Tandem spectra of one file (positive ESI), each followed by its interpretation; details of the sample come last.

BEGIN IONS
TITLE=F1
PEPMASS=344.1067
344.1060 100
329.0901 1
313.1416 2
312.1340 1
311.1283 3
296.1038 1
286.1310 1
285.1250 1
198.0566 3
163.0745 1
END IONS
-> Tentative composition C17H18N3O3S+. Confidence 0.57. RT = 2.6 min.
Peaks: 344.1060 = C17H18N3O3S+ (precursor); 285.1250 = C16H17N2O3+ loss of CHNS; 198.0566 = C9H12NO2S+; 163.0745 = C10H11O2+

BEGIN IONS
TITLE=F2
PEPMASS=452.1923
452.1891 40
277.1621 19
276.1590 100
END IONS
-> Likely formula C22H29NO9 ([M+H]+, ion C22H30NO9+). Class: Organooxygen compounds. Confidence 0.78. RT = 2.9 min.
Peaks: 452.1891 = C22H30NO9+ (precursor); 276.1590 = C16H22NO3+

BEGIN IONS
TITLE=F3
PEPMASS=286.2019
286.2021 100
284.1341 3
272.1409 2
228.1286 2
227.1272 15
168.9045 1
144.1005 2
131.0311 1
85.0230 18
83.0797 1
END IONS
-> The ion is C15H28NO4+. RT = 2.9 min

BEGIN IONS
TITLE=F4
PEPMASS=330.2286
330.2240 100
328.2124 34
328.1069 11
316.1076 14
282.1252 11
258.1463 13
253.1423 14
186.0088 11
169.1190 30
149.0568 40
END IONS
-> Tentative composition C17H32NO5+. This scan alone may not settle the call. RT = 2.9 min

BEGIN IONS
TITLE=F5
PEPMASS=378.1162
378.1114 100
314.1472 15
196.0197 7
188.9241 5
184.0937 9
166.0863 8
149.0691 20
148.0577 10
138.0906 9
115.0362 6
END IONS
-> Tentative formulas, best first: C19H19ClF2N3O+, score 0.41. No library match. RT = 2.8 min

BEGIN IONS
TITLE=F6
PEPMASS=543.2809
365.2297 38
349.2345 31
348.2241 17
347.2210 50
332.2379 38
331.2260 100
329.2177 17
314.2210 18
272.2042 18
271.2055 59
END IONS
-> Tentative composition C27H43O11+. Confidence 0.77. RT = 3.0 min.
Possible structures for C27H42O11 [M+H]+ (probability): Cortolone-3-glucuronide, CC12CC(OC3OC(C(=O)O)C(O)C(O)C3O)CCC1CCC1C2C(=O)CC2(C)C1CCC2(O)C(O)CO (0.39); CC12CCC(OC3OC(C(=O)O)C(O)C(O)C3O)CC1CCC1C2C(=O)CC2(C)C1CCC2(O)C(O)CO (0.06); none of these (0.55)
Peaks: 365.2297 = C21H33O5+; 349.2345 = C21H33O4+; 347.2210 = C21H31O4+; 331.2260 = C21H31O3+; 271.2055 = C19H27O+

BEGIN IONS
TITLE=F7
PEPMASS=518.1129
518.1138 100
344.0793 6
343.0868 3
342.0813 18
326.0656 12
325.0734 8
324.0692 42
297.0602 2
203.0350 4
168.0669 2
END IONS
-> Tentatively 1-hydroxymidazolam beta-glucuronide, O=C(O)C1OC(OCc2ncc3n2-c2ccc(Cl)cc2C(c2ccccc2F)=NC3)C(O)C(O)C1O or a related isomer (C24H21ClFN3O7, [M+H]+). Class: Benzodiazepines. Confidence 0.67. RT = 2.8 min.
Possible structures for C24H21ClFN3O7 [M+H]+ (probability): 1-hydroxymidazolam beta-glucuronide, O=C(O)C1OC(OCc2ncc3n2-c2ccc(Cl)cc2C(c2ccccc2F)=NC3)C(O)C(O)C1O (0.67); 4-hydroxymidazolam beta-glucuronide, Cc1ncc2n1-c1ccc(Cl)cc1C(c1ccccc1F)=NC2OC1OC(C(=O)O)C(O)C(O)C1O (0.05); none of these (0.28)
Peaks: 518.1138 = C24H22ClFN3O7+ (precursor); 324.0692 = C18H12ClFN3+; 168.0669 = C5H11FNO4+

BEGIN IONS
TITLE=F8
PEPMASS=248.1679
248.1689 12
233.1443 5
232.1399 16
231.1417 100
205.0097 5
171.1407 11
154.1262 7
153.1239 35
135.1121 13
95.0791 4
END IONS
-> Tentative composition C12H26NO2S+. This ion alone may not settle the call. Confidence 0.72. RT = 3.2 min.
Peaks: 248.1689 = C12H26NO2S+ (precursor); 231.1417 = C12H23O2S+ loss of NH3

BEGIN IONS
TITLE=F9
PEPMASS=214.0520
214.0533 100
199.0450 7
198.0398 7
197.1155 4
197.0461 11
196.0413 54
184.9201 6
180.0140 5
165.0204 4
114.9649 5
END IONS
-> Likely formula C9H11NO3S ([M+H]+, ion C9H12NO3S+). This scan alone may not settle the call. Confidence 0.87. RT = 2.6 min.
Possible structures for C9H11NO3S [M+H]+ (probability): COc1cc2c(cc1OC)S(=O)CN2 (in silico) (0.17); none of these (0.83)
Peaks: 214.0533 = C9H12NO3S+ (precursor); 196.0413 = C9H10NO2S+ loss of H2O

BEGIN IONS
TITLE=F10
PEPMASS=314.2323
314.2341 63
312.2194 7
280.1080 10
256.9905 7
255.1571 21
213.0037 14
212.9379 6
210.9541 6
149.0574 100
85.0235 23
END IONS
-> The ion is C17H32NO4+. Class: Fatty Acyls. This scan alone may not settle the call. Confidence 0.92. RT = 3.3 min.
Peaks: 314.2341 = C17H32NO4+ (precursor); 255.1571 = C14H23O4+ loss of C3H9N; 149.0574 = C9H9O2+

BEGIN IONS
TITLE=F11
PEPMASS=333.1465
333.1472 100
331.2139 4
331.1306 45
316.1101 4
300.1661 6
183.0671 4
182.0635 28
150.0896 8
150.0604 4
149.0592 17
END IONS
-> Tentative formulas, best first: C14H25N2O5S+, score 0.08. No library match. RT = 2.9 min

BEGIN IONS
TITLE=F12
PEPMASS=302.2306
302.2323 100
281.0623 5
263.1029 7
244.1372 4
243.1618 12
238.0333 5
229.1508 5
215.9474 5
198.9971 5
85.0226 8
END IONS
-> The ion is C16H32NO4+. This scan alone may not settle the call. RT = 3.3 min

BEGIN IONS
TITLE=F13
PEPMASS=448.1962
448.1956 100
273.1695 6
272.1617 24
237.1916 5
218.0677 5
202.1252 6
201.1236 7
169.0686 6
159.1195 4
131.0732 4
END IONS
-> Likely formula C23H29NO8 ([M+H]+, ion C23H30NO8+). This scan alone may not settle the call. Confidence 0.81. RT = 2.7 min.
Peaks: 448.1956 = C23H30NO8+ (precursor); 273.1695 = C14H25O5+; 272.1617 = C17H22NO2+; 169.0686 = C5H13O6+

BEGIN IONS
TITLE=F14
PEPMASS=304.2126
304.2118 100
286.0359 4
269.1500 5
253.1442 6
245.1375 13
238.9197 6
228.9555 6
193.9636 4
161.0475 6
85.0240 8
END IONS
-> Tentative composition C15H30NO5+. This ion alone may not settle the call. RT = 2.9 min

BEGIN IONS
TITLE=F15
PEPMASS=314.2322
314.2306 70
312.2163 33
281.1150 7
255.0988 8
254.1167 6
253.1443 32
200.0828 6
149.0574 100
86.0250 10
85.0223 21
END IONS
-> The ion is C17H32NO4+. Class: Fatty Acyls. This scan alone may not settle the call. Confidence 0.98. RT = 3.3 min.
Peaks: 314.2306 = C17H32NO4+ (precursor); 149.0574 = C9H9O2+

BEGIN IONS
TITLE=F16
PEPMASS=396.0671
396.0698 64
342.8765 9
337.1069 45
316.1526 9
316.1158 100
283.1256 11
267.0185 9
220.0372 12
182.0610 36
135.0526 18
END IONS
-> The ion is C16H18N3O5S2+. This scan alone may not settle the call. Some main peaks are unassigned, so the spectrum may be mixed. RT = 2.5 min

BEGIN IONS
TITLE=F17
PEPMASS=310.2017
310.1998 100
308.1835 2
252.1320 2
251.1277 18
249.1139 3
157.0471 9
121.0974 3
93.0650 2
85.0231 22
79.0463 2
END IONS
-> The ion is C17H28NO4+. RT = 3.0 min

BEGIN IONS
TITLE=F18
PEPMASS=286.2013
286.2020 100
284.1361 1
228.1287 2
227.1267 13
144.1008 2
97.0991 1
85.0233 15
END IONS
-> The ion is C15H28NO4+. RT = 2.9 min

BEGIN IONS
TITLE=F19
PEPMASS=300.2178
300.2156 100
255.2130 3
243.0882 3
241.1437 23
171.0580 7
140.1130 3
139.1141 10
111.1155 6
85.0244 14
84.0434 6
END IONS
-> Tentative composition C16H30NO4+. This scan alone may not settle the call. RT = 3.1 min

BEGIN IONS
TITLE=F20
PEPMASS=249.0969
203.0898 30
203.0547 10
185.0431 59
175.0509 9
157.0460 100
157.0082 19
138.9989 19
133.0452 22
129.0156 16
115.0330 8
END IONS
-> The ion is C10H17O7+. This scan alone may not settle the call. Some main peaks are unassigned, so the spectrum may be mixed. RT = 2.6 min

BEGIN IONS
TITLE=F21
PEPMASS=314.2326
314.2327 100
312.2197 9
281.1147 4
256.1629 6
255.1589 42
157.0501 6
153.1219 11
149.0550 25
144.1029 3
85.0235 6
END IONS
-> Tentative composition C17H32NO4+. RT = 3.4 min

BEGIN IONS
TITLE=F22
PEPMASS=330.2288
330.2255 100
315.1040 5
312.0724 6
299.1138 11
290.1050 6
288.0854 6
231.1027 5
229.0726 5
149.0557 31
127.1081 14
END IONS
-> Tentative composition C17H32NO5+. This scan alone may not settle the call. RT = 3.0 min

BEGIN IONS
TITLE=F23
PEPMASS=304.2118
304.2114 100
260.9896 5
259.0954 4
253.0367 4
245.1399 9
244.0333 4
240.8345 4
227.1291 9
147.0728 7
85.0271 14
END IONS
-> Tentative composition C15H30NO5+. This scan alone may not settle the call. RT = 2.7 min

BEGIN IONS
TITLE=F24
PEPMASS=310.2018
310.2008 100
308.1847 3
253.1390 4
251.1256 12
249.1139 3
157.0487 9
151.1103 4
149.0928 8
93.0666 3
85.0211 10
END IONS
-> The ion is C17H28NO4+. This scan alone may not settle the call. RT = 3.0 min

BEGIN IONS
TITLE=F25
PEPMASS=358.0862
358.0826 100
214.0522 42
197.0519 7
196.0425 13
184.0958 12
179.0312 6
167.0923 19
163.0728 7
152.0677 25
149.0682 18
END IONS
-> Tentative composition C17H16N3O4S+. RT = 2.6 min

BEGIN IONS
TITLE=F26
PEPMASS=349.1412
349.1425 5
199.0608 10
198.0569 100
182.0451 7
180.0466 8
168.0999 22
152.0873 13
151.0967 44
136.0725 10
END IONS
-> Tentative composition C20H22NaO4+. This ion alone may not settle the call. Some main peaks are unassigned, so the spectrum may be mixed. RT = 2.8 min

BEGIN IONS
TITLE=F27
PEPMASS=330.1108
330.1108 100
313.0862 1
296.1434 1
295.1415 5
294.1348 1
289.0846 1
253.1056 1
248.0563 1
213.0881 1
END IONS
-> Tentative composition C16H17ClN5O+. Confidence 0.63. RT = 3.1 min.
Peaks: 330.1108 = C16H17ClN5O+ (precursor); 313.0862 = C16H14ClN4O+ loss of NH3; 294.1348 = C16H16N5O+ loss of HCl; 289.0846 = C14H14ClN4O+ loss of C2H3N; 253.1056 = C14H13N4O+ loss of C2H4ClN; 248.0563 = C12H11ClN3O+ loss of C4H6N2

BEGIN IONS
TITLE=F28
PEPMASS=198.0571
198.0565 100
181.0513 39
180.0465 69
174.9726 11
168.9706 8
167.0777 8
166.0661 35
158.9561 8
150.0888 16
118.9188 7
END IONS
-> The ion is C9H12NO2S+. This scan alone may not settle the call. RT = 2.8 min

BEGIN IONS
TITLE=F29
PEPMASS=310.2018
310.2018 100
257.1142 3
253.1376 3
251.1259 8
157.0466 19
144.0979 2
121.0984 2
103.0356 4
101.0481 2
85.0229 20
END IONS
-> The ion is C17H28NO4+. RT = 3.1 min

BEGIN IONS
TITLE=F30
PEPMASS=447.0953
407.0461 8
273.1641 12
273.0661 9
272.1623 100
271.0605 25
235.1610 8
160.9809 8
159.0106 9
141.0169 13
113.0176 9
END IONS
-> The ion is C21H19O11+. This scan alone may not settle the call. Some main peaks are unassigned, so the spectrum may be mixed. RT = 2.8 min

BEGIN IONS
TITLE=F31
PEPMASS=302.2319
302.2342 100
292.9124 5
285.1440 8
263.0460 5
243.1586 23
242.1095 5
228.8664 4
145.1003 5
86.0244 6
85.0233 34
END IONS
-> The ion is C16H32NO4+. This scan alone may not settle the call. RT = 3.3 min

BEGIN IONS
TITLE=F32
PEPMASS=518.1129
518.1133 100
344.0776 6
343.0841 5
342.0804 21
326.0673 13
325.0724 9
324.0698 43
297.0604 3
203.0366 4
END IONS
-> Tentatively 1-hydroxymidazolam beta-glucuronide, O=C(O)C1OC(OCc2ncc3n2-c2ccc(Cl)cc2C(c2ccccc2F)=NC3)C(O)C(O)C1O or a related isomer (C24H21ClFN3O7, [M+H]+). Class: Benzodiazepines. Confidence 0.67. RT = 2.8 min.
Possible structures for C24H21ClFN3O7 [M+H]+ (probability): 1-hydroxymidazolam beta-glucuronide, O=C(O)C1OC(OCc2ncc3n2-c2ccc(Cl)cc2C(c2ccccc2F)=NC3)C(O)C(O)C1O (0.67); 4-hydroxymidazolam beta-glucuronide, Cc1ncc2n1-c1ccc(Cl)cc1C(c1ccccc1F)=NC2OC1OC(C(=O)O)C(O)C(O)C1O (0.05); none of these (0.28)
Peaks: 518.1133 = C24H22ClFN3O7+ (precursor); 342.0804 = C18H14ClFN3O+

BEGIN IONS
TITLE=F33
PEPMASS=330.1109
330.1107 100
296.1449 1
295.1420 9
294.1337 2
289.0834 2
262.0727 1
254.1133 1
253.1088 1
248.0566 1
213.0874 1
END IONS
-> Tentative composition C16H17ClN5O+. Confidence 0.63. RT = 3.1 min.
Peaks: 330.1107 = C16H17ClN5O+ (precursor); 294.1337 = C16H16N5O+ loss of HCl; 289.0834 = C14H14ClN4O+ loss of C2H3N; 262.0727 = C13H13ClN3O+ loss of C3H4N2; 253.1088 = C14H13N4O+ loss of C2H4ClN; 248.0566 = C12H11ClN3O+ loss of C4H6N2

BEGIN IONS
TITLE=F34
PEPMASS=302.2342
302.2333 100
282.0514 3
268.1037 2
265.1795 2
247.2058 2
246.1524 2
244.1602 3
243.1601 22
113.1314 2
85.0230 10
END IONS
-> The ion is C16H32NO4+. This scan alone may not settle the call. Confidence 0.94. RT = 3.2 min.
Peaks: 302.2333 = C16H32NO4+ (precursor); 243.1601 = C13H23O4+ loss of C3H9N; 113.1314 = C8H17+

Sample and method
Species: Homo sapiens
Instrument: maXis
Material: urine
Clinical group: healthy
Title: DrugMetabolism
MassIVE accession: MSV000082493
